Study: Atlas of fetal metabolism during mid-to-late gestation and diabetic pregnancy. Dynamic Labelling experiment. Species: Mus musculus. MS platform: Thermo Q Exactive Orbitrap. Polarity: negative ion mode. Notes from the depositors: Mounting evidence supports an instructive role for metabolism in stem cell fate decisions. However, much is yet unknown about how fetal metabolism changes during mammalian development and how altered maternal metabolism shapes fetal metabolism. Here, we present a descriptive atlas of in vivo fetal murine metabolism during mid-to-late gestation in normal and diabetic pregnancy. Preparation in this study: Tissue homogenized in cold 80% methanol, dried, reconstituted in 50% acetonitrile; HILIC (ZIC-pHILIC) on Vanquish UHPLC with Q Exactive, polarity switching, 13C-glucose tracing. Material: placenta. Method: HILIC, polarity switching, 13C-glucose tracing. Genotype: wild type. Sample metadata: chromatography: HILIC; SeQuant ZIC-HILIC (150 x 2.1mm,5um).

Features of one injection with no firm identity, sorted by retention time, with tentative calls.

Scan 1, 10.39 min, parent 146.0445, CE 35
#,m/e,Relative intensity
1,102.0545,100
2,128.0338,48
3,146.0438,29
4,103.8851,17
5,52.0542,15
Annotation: Ion formula C5H8NO4-; adduct and structure open. A better scan would help confirm this. The spectrum may be mixed.

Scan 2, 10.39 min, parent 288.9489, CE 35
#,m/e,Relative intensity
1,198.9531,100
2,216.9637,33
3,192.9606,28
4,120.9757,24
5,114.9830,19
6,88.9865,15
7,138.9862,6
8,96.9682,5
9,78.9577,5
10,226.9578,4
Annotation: Likely inorganic or metal-containing ion.

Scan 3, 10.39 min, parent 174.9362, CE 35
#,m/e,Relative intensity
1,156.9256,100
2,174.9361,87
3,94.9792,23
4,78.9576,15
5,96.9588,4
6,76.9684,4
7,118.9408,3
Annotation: Likely inorganic or metal-containing ion.

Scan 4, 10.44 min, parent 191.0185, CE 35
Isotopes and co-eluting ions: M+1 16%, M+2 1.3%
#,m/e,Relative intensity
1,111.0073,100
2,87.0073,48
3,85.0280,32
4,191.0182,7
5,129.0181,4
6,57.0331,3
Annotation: Ion formula probably C6H7O7-. Another ion of the same compound would help confirm this.

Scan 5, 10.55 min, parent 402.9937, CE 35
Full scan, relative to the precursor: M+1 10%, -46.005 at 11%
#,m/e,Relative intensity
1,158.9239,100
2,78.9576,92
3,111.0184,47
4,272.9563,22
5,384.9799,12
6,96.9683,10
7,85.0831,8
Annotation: Ion formula C9H13N2O12P2-; adduct and structure open.

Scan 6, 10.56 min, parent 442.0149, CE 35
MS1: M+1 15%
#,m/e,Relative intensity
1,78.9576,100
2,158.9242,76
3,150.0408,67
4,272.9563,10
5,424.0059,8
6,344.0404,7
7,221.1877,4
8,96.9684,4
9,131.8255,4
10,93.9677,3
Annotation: Likely Guanosine diphosphate, Nc1nc(=O)c2ncn(C3OC(COP(=O)(O)OP(=O)(O)O)C(O)C3O)c2[nH]1 (C10H15N5O11P2, [M-H]-).

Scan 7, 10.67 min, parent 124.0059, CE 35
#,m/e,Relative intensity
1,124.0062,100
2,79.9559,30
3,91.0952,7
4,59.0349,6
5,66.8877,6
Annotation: Likely inorganic or metal-containing ion. The spectrum may be mixed.

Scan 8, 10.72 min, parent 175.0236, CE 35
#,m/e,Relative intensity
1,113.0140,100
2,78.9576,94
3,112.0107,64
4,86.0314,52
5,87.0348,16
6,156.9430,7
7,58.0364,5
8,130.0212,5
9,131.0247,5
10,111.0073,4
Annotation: Ion formula probably C6H7O6-. Another ion of the same compound would help confirm this. Much of the strong signal is not assigned to this ion. The spectrum may be mixed.
